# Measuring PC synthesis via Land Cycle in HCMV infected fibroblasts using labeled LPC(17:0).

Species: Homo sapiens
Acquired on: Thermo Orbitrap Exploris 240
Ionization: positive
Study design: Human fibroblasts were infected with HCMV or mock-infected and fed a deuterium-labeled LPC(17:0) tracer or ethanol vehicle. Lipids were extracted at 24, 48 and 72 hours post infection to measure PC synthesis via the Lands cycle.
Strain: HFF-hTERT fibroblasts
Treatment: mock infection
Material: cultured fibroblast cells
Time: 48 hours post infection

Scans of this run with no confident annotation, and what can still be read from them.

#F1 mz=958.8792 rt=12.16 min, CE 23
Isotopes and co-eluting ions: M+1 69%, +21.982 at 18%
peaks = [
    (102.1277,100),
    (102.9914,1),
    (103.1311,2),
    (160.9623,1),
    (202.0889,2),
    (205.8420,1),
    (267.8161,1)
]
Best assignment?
Ion formula probably C61H116NO6+. Estimated probability 0.67.

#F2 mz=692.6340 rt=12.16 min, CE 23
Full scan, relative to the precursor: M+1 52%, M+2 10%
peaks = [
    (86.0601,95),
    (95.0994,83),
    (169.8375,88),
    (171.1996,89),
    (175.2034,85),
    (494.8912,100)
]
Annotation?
Ion formula probably C47H82NO2+. This scan alone may not settle the call. Some main peaks are unassigned, so the spectrum may be mixed.

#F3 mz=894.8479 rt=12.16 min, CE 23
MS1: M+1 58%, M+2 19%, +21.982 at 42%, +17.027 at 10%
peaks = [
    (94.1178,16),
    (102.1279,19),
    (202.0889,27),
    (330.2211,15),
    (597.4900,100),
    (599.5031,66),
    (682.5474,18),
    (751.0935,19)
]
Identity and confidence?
Ion formula probably C56H112NO6+. Some main peaks are unassigned, so the spectrum may be mixed.

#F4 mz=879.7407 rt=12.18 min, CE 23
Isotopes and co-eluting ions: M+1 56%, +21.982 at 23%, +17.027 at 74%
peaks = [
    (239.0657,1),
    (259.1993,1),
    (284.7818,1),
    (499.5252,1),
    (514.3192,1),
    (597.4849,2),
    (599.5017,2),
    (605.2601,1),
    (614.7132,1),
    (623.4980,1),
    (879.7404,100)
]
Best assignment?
Ion formula probably C55H100NaO6+.

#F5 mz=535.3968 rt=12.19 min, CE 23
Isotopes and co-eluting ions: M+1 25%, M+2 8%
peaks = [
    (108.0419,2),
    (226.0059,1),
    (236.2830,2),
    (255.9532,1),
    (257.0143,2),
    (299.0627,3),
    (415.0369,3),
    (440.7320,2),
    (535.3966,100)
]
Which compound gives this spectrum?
Ion formula probably C30H56NaO6+. Another ion of the same compound would help confirm this.

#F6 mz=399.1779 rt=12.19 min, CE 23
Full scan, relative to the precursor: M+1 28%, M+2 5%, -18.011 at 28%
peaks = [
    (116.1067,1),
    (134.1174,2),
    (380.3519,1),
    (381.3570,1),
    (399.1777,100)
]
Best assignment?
Ion formula probably C21H28NaO6+. Another ion of the same compound would help confirm this.

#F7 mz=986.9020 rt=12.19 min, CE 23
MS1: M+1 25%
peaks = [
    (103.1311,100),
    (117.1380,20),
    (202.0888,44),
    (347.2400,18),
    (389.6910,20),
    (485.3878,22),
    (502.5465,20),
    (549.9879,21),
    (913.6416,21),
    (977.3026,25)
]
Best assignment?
Ion formula probably C63H118NO6+. The selected precursor is its M+2 isotope peak.

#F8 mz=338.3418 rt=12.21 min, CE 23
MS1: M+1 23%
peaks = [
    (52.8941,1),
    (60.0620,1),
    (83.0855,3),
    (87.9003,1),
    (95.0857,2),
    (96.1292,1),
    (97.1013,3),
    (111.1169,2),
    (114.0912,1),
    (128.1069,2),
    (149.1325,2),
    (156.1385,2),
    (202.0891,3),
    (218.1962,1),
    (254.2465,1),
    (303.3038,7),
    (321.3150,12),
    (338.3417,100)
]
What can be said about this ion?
A weak lead: FA 22:1 amide, C22H43NO, [M+H]+. Estimated probability 0.66.
Assigned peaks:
- 83.0855 C6H11+
- 95.0857 C7H11+
- 97.1013 C7H13+
- 111.1169 C8H15+
- 114.0912 C6H12NO+
- 128.1069 C7H14NO+
- 149.1325 C11H17+
- 156.1385 C9H18NO+
- 303.3038 C22H39+ (H2O + NH3 lost)
- 321.3150 C22H41O+ (NH3 lost)
- 338.3417 C22H44NO+ (precursor)

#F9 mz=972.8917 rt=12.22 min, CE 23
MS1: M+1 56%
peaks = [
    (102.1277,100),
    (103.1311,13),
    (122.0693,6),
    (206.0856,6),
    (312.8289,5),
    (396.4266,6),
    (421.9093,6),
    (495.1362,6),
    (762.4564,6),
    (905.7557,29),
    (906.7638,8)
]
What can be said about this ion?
Ion formula probably C62H118NO6+. This scan alone may not settle the call. Estimated probability 0.72.

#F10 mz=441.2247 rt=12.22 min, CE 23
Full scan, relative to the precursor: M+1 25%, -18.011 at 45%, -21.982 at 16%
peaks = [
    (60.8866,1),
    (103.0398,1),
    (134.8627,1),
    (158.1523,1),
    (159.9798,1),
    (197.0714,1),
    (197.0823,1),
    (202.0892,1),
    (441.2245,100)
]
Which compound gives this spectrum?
Ion formula probably C24H34NaO6+. Another ion of the same compound would help confirm this.

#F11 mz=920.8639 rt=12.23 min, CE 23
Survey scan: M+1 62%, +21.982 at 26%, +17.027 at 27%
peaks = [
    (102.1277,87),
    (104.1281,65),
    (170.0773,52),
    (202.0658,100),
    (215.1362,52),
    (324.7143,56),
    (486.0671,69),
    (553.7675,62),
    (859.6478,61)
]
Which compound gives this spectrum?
The ion is C58H114NO6+.

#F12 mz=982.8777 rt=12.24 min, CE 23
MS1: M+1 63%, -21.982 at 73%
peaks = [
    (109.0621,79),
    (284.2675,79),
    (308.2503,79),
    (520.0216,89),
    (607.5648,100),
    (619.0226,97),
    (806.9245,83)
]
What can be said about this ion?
Ion formula probably C63H116NO6+. This scan alone may not settle the call.

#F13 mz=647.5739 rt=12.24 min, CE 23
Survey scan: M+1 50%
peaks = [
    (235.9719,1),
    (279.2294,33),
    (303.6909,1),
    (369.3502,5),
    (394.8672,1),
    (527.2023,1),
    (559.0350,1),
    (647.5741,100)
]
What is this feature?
[M+Na]+ of C43H76O2; a weak lead is Cholesteryl palmitate, CCCCCCCCCCCCCCCC(=O)OC1CCC2(C)C(=CCC3C2CCC2(C)C(C(C)CCCC(C)C)CCC32)C1 or something close to it. Estimated probability 0.53.
Ranked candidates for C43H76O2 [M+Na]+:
- Cholesteryl palmitate, CCCCCCCCCCCCCCCC(=O)OC1CCC2(C)C(=CCC3C2CCC2(C)C(C(C)CCCC(C)C)CCC32)C1, p=0.53
- CCCCCCC=CCCCCCCCC(=O)OC1CCC2(C)C(CCC3C2CCC2(C)C(C(C)CCCC(C)C)CCC32)C1, p=0.07
- something else, p=0.40
Assigned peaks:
- 279.2294 C16H32NaO2+
- 647.5741 C43H76NaO2+ (precursor)

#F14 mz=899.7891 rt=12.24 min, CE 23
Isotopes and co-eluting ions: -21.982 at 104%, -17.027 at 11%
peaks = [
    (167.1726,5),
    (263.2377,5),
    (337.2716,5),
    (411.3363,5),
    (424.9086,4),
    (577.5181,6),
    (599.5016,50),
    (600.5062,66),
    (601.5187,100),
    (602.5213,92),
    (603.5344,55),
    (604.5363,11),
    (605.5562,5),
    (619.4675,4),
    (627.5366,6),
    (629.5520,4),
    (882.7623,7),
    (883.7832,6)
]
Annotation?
Ion formula probably C57H104NO6+.

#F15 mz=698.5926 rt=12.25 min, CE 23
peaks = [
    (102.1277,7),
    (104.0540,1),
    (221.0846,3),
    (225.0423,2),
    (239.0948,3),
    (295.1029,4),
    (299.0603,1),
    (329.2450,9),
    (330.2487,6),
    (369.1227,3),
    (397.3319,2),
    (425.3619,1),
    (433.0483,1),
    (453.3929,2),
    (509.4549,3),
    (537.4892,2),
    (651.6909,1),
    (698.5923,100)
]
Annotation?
Ion formula probably C47H78NaO2+. The selected precursor is its M+1 isotope peak. The spectrum may be mixed.

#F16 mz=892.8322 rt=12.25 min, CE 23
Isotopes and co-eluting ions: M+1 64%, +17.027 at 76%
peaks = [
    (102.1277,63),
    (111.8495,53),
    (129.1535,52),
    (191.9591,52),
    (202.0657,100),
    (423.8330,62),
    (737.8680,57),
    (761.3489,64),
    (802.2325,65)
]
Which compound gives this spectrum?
Ion formula probably C56H110NO6+. Some main peaks are unassigned, so the spectrum may be mixed.

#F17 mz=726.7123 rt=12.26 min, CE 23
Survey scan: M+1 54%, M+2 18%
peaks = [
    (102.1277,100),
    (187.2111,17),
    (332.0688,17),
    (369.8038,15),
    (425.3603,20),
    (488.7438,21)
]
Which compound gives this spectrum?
Ion formula probably C49H92NO2+. Estimated probability 0.73.

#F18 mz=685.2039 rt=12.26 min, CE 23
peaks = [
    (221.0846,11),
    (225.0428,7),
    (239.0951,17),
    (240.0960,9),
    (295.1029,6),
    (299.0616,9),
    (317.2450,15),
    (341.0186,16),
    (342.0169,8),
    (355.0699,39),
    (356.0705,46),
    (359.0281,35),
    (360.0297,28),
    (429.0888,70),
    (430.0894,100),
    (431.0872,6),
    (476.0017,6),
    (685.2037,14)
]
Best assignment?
Reads as siloxane background ion. Estimated probability 0.95. The spectrum may be mixed.

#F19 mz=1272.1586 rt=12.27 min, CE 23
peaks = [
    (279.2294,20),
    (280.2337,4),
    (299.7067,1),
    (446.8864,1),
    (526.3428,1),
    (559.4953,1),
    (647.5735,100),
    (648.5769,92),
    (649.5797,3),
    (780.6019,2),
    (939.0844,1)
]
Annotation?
Ion formula probably C86H152NaO4+. Some main peaks are unassigned, so the spectrum may be mixed.

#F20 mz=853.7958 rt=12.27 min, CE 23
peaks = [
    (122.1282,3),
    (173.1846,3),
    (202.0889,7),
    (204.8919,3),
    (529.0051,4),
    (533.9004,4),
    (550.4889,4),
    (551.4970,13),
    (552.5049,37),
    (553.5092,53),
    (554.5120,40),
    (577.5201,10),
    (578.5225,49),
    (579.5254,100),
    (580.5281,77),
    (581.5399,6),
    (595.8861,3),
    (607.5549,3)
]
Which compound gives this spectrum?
Ion formula probably C52H105N2O6+. Another ion of the same compound would help confirm this.

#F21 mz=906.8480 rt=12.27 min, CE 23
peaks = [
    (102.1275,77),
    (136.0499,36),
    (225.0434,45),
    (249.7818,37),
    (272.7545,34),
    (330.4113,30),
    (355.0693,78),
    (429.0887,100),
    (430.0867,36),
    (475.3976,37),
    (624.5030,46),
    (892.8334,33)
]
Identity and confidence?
Ion formula probably C57H112NO6+. The spectrum may be mixed.

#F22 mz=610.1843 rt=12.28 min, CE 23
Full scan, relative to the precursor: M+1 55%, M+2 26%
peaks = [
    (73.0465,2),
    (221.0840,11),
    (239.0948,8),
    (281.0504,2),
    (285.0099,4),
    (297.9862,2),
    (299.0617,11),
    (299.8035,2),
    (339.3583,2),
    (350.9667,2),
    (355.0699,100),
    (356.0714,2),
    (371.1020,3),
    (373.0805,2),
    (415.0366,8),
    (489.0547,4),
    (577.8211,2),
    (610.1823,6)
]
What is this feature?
Reads as siloxane background ion. Estimated probability 0.95.

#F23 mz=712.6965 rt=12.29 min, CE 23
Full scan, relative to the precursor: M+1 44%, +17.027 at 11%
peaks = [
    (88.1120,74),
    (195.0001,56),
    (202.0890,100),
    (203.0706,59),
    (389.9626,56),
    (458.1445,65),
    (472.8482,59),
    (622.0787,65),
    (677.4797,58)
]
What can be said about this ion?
Ion formula probably C48H90NO2+. This scan alone may not settle the call. Some main peaks are unassigned, so the spectrum may be mixed.

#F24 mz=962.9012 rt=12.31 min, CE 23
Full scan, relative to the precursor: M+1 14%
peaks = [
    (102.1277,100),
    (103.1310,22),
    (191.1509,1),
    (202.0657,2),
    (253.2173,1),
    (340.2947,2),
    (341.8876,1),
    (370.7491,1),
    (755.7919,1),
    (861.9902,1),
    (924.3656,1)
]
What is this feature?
Ion formula probably C61H118NO6+. The selected precursor is its M+2 isotope peak. Estimated probability 0.69.

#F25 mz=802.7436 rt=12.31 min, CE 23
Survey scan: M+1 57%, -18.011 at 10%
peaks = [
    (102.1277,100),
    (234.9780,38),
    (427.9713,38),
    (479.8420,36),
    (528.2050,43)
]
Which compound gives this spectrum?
Ion formula probably C55H96NO2+. Some main peaks are unassigned, so the spectrum may be mixed.
